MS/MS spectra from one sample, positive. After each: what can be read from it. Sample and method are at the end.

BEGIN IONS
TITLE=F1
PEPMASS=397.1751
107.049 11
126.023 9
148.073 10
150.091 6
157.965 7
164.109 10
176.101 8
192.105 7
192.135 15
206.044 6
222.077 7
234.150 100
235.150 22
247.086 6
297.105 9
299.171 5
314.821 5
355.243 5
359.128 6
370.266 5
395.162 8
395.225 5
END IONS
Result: Ion formula probably C19H29N2O5S+. This scan alone may not settle the call. Estimated probability 0.62. Eluted at 169 s.
Peak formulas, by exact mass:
  297.105 C17H17N2OS+
  247.086 C16H11N2O+
  222.077 C11H12NO4+
  206.044 C10H8NO4+
  192.105 C8H18NO2S+
  164.109 C7H18NOS+
  150.091 C9H12NO+
  126.023 C2H8NO3S+
  107.049 C7H7O+

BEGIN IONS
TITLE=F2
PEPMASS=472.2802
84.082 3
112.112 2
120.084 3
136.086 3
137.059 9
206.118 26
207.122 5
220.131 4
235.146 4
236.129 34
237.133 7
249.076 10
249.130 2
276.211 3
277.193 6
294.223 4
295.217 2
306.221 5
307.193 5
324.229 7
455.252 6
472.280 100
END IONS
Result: Ion formula probably C26H38N3O5+. Estimated probability 0.64. Eluted at 159 s.
Candidates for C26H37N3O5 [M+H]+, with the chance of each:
  COc1cc(CCC(=O)NCCCN(CCCCN)C(=O)CCc2ccc(O)cc2)ccc1O (in silico), p=0.07
  COc1cc(CCC(=O)NCCCCNCCCNC(=O)CCc2ccc(O)cc2)ccc1O (in silico), p=0.03
  other, p=0.90
Peak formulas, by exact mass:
  472.280 precursor
  455.252 C26H35N2O5+ (loss of NH3)
  306.221 C22H28N+
  295.217 C20H27N2+
  294.223 C21H28N+
  249.130 C18H17O+
  249.076 C13H13O5+
  236.129 C13H18NO3+
  206.118 C12H16NO2+
  137.059 C8H9O2+
  136.086 C7H10N3+
  112.112 C7H14N+
  84.082 C5H10N+

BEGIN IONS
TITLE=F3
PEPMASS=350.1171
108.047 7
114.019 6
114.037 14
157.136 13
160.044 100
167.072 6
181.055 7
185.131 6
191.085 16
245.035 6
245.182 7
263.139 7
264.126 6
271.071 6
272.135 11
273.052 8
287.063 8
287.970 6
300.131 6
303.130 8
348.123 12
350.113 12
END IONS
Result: [M+H]+ of C16H19N3O4S; a weak lead is Ampicillin, CC1(C)SC2C(NC(=O)C(N)c3ccccc3)C(=O)N2C1C(=O)O or something close to it. Estimated probability 0.58. Eluted at 168 s.
Candidates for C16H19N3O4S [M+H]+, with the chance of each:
  Ampicillin, CC1(C)SC2C(NC(=O)C(N)c3ccccc3)C(=O)N2C1C(=O)O, p=0.58
  Penicillin T, CC1(C)SC2C(NC(=O)Cc3ccc(N)cc3)C(=O)N2C1C(=O)O, p=0.08
  CC1(C)SC(C2NC(=O)C(c3ccccc3)NC2=O)NC1C(=O)O, p=0.03
  other, p=0.31
Peak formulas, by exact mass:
  350.113 precursor
  300.131 C16H18N3O3+ (loss of H2OS)
  271.071 C14H11N2O4+ (loss of C2H9NS)
  263.139 C14H19N2O3+ (loss of C2HNOS)
  185.131 C14H17+
  160.044 C6H10NO2S+
  114.037 C5H8NS+
  114.019 C4H4NO3+
  108.047 C3H10NOS+

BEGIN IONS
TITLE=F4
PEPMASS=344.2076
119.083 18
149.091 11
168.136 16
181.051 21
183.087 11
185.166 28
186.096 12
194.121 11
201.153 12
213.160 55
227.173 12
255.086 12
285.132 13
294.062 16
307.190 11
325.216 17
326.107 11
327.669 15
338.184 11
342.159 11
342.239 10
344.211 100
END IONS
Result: Precursor loses C3H9N to 285.132. Formula: undetermined. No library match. Eluted at 169 s.

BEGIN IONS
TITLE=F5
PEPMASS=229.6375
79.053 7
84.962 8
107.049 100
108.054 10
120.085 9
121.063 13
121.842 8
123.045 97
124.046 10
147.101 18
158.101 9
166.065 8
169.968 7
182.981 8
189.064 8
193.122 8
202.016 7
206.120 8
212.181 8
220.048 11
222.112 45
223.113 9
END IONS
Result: Formula: undetermined. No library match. Eluted at 144 s.

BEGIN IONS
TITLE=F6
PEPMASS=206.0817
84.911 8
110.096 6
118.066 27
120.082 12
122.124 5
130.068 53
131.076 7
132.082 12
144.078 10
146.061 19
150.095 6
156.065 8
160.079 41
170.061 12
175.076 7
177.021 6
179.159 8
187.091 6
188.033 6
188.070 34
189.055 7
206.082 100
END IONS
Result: Likely Indolelactic acid, O=C(O)C(O)Cc1c[nH]c2ccccc12 (C11H11NO3, [M+H]+). Eluted at 162 s.

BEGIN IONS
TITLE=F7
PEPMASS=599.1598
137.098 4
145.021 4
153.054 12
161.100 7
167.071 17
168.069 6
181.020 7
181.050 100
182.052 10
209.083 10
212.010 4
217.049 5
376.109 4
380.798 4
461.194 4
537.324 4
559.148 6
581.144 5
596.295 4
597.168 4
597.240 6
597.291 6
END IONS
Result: Ion formula probably C26H31O16+. Estimated probability 0.59. Eluted at 162 s.
Peak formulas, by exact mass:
  581.144 C26H29O15+ (loss of H2O)
  217.049 C12H9O4+
  209.083 C11H13O4+
  181.050 C9H9O4+
  167.071 C9H11O3+
  153.054 C8H9O3+

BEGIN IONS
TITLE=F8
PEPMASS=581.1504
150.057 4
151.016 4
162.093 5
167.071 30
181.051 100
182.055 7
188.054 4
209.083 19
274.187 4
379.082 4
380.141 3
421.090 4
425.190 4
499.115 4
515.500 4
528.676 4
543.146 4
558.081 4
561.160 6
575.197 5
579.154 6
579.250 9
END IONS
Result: Ion formula probably C26H29O15+. Estimated probability 0.79. Eluted at 171 s.
Peak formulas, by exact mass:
  421.090 C23H17O8+
  181.051 C9H9O4+
  167.071 C9H11O3+

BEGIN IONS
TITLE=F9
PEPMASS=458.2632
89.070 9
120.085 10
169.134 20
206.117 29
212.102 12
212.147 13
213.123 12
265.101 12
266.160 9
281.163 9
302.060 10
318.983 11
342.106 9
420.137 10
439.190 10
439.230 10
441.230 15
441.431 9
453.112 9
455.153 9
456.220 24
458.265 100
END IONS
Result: Ion formula C25H36N3O5+; adduct and structure open. This scan alone may not settle the call. Eluted at 152 s.

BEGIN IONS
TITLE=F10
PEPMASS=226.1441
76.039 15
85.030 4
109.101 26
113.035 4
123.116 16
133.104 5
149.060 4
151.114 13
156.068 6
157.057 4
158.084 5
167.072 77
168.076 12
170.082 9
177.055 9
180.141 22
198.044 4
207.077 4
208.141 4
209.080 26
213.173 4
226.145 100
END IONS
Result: Ion formula probably C12H20NO3+. This scan alone may not settle the call. Estimated probability 0.81. Eluted at 159 s.
Peak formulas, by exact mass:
  226.145 precursor
  170.082 C8H12NO3+ (loss of C4H8)
  167.072 C9H11O3+ (loss of C3H9N)
  149.060 C9H9O2+ (loss of C3H11NO)
  123.116 C9H15+
  109.101 C8H13+
  85.030 C4H5O2+
  76.039 C2H6NO2+

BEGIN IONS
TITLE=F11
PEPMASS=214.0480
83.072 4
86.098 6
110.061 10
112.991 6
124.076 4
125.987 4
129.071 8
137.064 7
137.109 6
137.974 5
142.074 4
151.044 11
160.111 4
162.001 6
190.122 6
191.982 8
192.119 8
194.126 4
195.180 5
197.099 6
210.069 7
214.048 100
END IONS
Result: Ion formula probably C10H9NNaO3+. This ion alone may not settle the call. Eluted at 144 s.

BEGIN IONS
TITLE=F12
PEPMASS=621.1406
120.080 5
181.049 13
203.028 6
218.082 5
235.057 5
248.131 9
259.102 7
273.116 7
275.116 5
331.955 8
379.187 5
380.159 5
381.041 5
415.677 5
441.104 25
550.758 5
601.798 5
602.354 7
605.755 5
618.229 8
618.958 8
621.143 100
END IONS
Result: Candidate ion formulas, none certain: C23H29N2O18+ 0.08. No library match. Eluted at 170 s.

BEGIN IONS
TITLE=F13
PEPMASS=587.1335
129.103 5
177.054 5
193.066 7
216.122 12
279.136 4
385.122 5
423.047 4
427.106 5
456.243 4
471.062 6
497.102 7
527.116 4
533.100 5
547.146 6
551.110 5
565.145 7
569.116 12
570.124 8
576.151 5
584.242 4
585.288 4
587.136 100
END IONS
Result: Precursor loses 2 H2O to 551.110, 3 H2O to 533.100, C2H4O2 to 527.116. Formula: undetermined. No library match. Eluted at 153 s.

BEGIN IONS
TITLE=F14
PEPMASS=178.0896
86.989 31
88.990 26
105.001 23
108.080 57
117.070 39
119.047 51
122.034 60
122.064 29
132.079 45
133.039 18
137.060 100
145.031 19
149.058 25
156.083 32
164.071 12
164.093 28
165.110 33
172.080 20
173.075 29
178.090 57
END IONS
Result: Ion formula probably C7H16NO2S+. This scan alone may not settle the call. Some main peaks are unassigned, so the spectrum may be mixed. Eluted at 154 s.

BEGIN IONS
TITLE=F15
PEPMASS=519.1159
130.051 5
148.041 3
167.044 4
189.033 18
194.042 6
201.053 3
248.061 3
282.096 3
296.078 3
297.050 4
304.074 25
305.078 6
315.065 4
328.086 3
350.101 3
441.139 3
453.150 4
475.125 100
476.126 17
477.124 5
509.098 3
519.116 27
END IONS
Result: Ion formula probably C20H24N4NaO9S+. This ion alone may not settle the call. Estimated probability 0.68. Eluted at 148 s.
Peak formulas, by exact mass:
  519.116 precursor
  475.125 C19H24N4NaO7S+ (loss of CO2)
  130.051 C5H8NO3+

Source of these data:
Source: Mus musculus
MS platform: maXis
Preparation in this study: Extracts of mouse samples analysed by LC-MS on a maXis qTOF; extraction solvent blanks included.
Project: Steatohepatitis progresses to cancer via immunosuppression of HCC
